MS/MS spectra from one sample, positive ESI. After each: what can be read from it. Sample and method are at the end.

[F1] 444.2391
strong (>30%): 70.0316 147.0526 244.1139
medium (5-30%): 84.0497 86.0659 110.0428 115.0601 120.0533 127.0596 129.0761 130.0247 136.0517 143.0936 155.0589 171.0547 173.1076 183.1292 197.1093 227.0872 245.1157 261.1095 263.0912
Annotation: By mass alone: 173.1076 C11H13N2+. No confident formula. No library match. RT 93 s.

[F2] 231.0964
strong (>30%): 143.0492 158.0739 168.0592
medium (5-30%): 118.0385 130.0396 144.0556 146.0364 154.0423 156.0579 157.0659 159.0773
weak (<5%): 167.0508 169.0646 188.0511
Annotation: No confident formula. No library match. RT 96 s.

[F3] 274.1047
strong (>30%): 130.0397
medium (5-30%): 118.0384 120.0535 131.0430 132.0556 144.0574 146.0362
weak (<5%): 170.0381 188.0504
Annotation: By mass alone: 132.0556 C7H6N3+, 130.0397 C7H4N3+. No confident formula. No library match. RT 102 s.

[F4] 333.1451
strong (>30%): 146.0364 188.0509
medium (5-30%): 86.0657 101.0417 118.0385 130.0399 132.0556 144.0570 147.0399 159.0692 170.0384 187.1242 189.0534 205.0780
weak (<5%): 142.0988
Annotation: By mass alone: 132.0556 C7H6N3+, 130.0399 C7H4N3+. No confident formula. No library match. RT 108 s.

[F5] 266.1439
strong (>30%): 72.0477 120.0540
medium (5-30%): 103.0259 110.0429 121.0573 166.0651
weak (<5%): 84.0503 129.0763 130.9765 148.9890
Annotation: Probably not a sample metabolite as such: magnesium adduct ion, MgC13H24NOS+. (p = 0.54). RT 110 s.

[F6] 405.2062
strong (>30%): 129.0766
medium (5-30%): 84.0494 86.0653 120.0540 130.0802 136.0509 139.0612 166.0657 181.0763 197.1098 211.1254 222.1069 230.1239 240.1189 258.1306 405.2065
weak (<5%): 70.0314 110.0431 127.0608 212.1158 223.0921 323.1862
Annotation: Probably not a sample metabolite as such: magnesium adduct ion, MgC14H34N2O8Na+. (p = 0.58). RT 117 s.

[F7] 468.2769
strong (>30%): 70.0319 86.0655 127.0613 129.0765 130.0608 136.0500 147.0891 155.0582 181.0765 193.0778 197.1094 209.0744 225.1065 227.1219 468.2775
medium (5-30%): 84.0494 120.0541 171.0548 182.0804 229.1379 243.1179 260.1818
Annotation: By mass alone: 136.0500 C6H6N3O+. No confident formula. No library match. RT 125 s.

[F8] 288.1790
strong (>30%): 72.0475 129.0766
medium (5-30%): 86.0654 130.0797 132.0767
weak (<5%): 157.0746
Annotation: Probably not a sample metabolite as such: magnesium adduct ion, MgC13H28O5+. (p = 0.64). RT 133 s.

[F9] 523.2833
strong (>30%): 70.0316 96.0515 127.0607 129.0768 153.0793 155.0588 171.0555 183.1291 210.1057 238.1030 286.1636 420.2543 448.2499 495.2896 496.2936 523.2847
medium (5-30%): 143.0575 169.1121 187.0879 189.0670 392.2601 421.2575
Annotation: Precursor loses C2H5NO2 to 448.2499. No confident formula. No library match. RT 137 s.

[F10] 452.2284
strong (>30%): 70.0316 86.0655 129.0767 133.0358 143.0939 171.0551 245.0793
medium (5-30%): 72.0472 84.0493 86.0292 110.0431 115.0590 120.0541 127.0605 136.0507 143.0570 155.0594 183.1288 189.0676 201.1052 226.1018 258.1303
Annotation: No confident formula. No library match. RT 148 s.

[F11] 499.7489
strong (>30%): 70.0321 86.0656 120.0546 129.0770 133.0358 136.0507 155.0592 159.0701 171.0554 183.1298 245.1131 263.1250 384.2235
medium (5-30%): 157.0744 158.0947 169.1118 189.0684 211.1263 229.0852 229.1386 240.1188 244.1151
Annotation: No confident formula. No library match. RT 169 s.

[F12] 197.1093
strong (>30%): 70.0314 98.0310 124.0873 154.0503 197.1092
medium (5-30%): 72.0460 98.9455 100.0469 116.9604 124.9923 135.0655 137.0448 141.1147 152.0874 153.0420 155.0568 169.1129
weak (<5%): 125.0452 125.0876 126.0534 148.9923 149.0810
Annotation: Precursor loses CO to 169.1129. No confident formula. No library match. RT 236 s.

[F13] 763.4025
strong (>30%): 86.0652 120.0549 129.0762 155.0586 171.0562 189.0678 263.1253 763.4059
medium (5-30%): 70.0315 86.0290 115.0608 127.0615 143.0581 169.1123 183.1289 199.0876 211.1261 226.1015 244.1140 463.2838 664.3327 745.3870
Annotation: No confident formula. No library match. RT 243 s.

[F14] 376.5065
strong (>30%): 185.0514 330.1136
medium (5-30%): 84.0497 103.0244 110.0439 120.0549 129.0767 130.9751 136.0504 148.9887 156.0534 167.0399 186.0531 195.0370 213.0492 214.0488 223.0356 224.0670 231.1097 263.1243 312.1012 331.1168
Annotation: Likely inorganic or metal-containing ion. This scan alone may not settle the call. (p = 0.69). RT 243 s.

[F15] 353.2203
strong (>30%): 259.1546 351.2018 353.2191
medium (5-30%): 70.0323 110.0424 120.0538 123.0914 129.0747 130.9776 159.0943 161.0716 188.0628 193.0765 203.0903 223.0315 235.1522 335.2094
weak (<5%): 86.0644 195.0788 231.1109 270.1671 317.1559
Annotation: Precursor loses H2O to 335.2094. By mass alone: 123.0914 C7H11N2+. No confident formula. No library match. RT 244 s.

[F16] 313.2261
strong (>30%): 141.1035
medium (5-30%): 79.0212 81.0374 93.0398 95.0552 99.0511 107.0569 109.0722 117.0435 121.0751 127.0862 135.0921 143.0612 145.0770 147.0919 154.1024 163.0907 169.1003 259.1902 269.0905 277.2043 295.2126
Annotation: Precursor loses 2 H2O to 277.2043. By mass alone: 147.0919 C9H11N2+, 135.0921 C8H11N2+, 127.0862 C6H11N2O+. No confident formula. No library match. RT 247 s.

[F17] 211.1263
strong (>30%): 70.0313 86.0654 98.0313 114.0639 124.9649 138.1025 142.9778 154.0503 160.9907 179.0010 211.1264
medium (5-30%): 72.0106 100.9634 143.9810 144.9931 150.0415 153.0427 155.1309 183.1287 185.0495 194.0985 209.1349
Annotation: No confident formula. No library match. RT 251 s.

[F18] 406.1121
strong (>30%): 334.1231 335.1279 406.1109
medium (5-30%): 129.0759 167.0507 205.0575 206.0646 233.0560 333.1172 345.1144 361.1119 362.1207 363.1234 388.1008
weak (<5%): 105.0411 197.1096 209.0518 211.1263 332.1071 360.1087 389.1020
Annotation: Precursor loses H2O to 388.1008, CO2 to 362.1207. No confident formula. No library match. RT 255 s.

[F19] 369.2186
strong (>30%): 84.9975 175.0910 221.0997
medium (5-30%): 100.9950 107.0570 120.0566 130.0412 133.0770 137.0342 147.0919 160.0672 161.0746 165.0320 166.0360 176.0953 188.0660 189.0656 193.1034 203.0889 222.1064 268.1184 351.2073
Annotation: Precursor loses H2O to 351.2073. By mass alone: 147.0919 C9H11N2+. No confident formula. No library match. RT 257 s.

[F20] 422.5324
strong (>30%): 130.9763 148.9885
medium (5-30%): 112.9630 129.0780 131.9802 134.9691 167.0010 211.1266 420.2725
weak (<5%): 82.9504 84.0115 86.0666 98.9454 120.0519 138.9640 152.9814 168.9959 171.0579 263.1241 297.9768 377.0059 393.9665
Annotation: Likely inorganic or metal-containing ion. (p = 0.80). RT 262 s.

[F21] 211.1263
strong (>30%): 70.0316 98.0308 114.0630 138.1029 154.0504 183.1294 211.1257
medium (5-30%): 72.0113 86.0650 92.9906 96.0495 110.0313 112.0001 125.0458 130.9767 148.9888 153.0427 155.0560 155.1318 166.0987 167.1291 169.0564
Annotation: No confident formula. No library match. RT 277 s.

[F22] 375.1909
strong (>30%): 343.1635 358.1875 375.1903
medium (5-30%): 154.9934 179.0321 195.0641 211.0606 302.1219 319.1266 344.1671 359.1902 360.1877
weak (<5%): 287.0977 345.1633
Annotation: Precursor loses CH4O to 343.1635, C4H8 to 319.1266. No confident formula. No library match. RT 278 s.

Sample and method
Study organism: Skin microbe isolates
MS platform: impact HD
Sample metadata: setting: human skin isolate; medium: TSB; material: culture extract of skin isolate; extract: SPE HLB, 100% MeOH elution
Dataset: Human Skin Microbiome Isolates
